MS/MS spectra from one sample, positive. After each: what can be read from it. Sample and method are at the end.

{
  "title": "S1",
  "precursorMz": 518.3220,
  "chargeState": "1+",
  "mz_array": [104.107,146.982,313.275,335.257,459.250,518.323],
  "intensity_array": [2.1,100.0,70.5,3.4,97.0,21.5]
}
Precursor loses C3H9N to 459.250. A weak lead: LPC 16:0, C24H50NO7P, [M+Na]+. (p = 0.64). Elutes at 7.2 min.

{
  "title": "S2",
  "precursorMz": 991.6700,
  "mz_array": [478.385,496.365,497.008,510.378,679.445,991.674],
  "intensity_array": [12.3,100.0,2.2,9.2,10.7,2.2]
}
Ion formula probably C48H101N2O14P2+. A better scan would help confirm this. (p = 0.75). Elutes at 7.3 min.

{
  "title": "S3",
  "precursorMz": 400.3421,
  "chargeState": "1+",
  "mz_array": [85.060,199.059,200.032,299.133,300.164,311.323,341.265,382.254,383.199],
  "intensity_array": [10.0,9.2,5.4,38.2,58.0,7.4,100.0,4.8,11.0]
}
Ion formula C23H46NO4+; adduct and structure open. Elutes at 7.3 min.

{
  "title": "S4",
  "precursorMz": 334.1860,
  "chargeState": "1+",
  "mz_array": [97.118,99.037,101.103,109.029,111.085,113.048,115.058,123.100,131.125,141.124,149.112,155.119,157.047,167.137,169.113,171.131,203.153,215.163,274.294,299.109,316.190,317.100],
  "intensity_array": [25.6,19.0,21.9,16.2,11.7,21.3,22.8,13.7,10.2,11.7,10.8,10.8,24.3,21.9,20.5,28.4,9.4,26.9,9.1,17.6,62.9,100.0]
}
Ion formula C15H28NO7+; adduct and structure open. A better scan would help confirm this. Elutes at 7.4 min.

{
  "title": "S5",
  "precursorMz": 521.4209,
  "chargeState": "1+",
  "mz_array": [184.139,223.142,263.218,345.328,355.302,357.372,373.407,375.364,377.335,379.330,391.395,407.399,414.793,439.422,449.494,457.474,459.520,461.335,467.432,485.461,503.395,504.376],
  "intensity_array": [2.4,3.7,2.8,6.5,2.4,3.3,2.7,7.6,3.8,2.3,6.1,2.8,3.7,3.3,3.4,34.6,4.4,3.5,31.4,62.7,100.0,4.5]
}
Ion formula probably C32H57O5+. A better scan would help confirm this. Some main peaks are unassigned, so the spectrum may be mixed. Elutes at 7.4 min.

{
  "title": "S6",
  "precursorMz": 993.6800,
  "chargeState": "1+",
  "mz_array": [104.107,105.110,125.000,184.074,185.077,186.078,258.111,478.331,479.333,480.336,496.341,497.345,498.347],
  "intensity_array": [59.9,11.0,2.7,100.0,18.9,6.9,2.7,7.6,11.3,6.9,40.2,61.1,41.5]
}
Ion formula probably C48H101N2O14P2+. What was isolated is the M+2 isotope of that ion. (p = 0.71). Elutes at 7.6 min.

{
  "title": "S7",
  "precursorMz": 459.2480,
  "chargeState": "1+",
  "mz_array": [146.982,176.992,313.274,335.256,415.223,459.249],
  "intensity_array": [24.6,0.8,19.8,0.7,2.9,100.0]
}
[M+Na]+ of C21H41O7P; a weak lead is C=COP(=O)(O)OCC(O)COC(=O)CCCCCCCCCCCCCCC or something close to it. Likely class: Glycerophospholipids. (p = 0.51). Elutes at 7.6 min.
Structure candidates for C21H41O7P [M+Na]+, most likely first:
- 0.25 C=COP(=O)(O)OCC(O)COC(=O)CCCCCCCCCCCCCCC
- 0.10 CCCCCCCCCCCCCCCC(=O)OCC(O)COP1(=O)OCCO1 (in silico)
- 0.65 not listed

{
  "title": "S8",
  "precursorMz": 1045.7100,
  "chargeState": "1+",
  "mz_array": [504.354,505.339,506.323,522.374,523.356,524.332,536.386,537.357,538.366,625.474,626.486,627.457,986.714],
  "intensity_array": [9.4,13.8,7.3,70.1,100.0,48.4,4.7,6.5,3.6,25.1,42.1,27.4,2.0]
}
Ion formula probably C52H105N2O14P2+. What was isolated is the M+2 isotope of that ion. Elutes at 7.8 min.

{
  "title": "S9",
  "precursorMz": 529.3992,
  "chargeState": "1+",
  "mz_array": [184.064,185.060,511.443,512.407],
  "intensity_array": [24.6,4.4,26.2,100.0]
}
Ion formula probably C32H53N2O4+. A better scan would help confirm this. Some main peaks are unassigned, so the spectrum may be mixed. Elutes at 7.9 min.

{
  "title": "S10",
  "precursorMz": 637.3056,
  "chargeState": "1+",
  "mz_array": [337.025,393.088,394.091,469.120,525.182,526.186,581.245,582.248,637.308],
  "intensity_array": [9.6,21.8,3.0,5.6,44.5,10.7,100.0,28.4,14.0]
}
Precursor loses C4H8 to 581.245. Ion formula probably C33H51O8P2+. (p = 0.58). Elutes at 7.9 min.
Structure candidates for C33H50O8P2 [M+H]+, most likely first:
- 0.47 CC(C)(C)c1ccc(OP2(=O)OCC3(CO2)COP(=O)(Oc2ccc(C(C)(C)C)cc2C(C)(C)C)OC3)c(C(C)(C)C)c1
- 0.53 not listed

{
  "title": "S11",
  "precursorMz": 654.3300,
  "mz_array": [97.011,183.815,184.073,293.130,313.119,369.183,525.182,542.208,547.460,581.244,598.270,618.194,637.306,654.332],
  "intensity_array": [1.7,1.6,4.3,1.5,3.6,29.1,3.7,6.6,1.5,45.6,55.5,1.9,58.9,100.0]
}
Ion formula probably C33H54NO8P2+. A better scan would help confirm this. (p = 0.56). Elutes at 7.9 min.

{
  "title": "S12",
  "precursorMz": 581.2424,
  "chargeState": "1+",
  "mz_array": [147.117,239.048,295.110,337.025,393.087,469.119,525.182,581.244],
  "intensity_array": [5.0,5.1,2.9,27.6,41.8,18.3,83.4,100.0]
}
Precursor loses C4H8 to 525.182. By mass alone: 147.117 C11H15+. Candidate ion formulas, none certain: C29H43O8P2+ (100% of fragment height). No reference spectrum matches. Elutes at 8.0 min.

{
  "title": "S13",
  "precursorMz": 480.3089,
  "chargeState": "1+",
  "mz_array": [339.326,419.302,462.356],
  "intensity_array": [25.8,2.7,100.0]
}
Ion formula probably C23H47NO7P+. Some main peaks are unassigned, so the spectrum may be mixed. Elutes at 8.0 min.

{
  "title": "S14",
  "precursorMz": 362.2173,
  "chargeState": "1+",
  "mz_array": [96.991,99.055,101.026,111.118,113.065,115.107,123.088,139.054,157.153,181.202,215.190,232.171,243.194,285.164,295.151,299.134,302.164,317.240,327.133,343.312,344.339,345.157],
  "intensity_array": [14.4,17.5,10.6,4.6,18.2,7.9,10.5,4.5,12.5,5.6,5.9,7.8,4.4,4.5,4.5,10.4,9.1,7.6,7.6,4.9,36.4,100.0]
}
Ion formula C17H32NO7+; adduct and structure open. A better scan would help confirm this. Elutes at 8.1 min.

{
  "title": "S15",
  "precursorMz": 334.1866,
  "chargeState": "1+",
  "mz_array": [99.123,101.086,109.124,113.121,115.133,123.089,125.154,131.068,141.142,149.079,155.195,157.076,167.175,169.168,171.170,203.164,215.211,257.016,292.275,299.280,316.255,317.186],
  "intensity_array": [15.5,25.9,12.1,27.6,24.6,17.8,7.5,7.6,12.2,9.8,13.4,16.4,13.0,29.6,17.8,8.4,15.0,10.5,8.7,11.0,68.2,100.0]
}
Ion formula probably C15H28NO7+. A better scan would help confirm this. Elutes at 8.1 min.

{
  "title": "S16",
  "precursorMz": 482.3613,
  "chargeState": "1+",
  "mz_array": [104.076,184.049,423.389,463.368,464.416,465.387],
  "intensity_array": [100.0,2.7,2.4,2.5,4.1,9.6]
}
Ion formula C24H53NO6P+; adduct and structure open. A better scan would help confirm this. (p = 0.96). Elutes at 8.2 min.

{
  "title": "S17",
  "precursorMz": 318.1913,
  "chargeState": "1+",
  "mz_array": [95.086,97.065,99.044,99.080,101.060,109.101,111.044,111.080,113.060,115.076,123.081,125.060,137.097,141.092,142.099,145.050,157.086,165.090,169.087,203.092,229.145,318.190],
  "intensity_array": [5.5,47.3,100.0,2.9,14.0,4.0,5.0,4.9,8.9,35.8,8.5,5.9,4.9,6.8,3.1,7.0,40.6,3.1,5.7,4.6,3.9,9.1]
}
Ion C15H28NO6+, likely [M+NH4]+ of C15H24O6; structure open. (p = 0.87). Elutes at 8.3 min.
Structure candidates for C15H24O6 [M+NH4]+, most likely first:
- 0.11 CC=COC1C(C2COC(C)(C)O2)OC2OC(C)(C)OC21
- 0.89 not listed

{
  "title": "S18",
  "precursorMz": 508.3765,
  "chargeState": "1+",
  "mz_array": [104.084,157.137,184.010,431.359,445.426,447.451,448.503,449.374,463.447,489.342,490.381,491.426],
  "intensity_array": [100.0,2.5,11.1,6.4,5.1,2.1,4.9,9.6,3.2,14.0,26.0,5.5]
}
Ion formula probably C26H55NO6P+. Elutes at 8.4 min.

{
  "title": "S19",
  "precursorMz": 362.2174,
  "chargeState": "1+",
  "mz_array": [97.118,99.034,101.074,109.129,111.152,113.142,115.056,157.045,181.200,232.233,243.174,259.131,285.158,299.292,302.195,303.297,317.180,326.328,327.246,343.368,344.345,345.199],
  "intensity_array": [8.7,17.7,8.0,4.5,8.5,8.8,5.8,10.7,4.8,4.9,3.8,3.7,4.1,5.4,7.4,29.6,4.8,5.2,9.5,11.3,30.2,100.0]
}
Ion formula C17H32NO7+; adduct and structure open. A better scan would help confirm this. Elutes at 8.5 min.

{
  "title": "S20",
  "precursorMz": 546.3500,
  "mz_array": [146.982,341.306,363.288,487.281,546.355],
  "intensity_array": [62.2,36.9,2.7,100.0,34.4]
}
A weak lead: LPC 18:0, C26H54NO7P, [M+Na]+. (p = 0.56). Elutes at 8.7 min.

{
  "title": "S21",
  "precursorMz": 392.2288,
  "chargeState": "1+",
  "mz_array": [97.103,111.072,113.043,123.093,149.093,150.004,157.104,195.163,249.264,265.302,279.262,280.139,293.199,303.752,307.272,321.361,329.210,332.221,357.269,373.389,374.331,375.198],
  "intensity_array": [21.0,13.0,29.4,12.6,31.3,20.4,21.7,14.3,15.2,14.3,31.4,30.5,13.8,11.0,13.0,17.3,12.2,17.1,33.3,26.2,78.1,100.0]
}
Ion formula probably C18H34NO8+. A better scan would help confirm this. Elutes at 8.8 min.

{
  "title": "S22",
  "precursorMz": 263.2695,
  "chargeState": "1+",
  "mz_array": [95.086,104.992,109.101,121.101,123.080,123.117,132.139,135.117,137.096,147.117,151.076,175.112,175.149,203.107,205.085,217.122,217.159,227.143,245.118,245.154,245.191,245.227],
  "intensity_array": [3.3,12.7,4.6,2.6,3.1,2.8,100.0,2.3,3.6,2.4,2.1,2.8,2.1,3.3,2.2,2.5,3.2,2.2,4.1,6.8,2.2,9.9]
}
Peaks explained: 132.139 C7H18NO+, 109.101 C8H13+. Ion formula probably C14H35N2O2+. (p = 0.74). Elutes at 8.8 min.

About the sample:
Organism: Homo sapiens
Acquired on: LTQ Velos ETD
Material: blood plasma
Clinical group: reference population, no known metabolic disease
Method: LC-MS/MS lipidomics positive mode
Study: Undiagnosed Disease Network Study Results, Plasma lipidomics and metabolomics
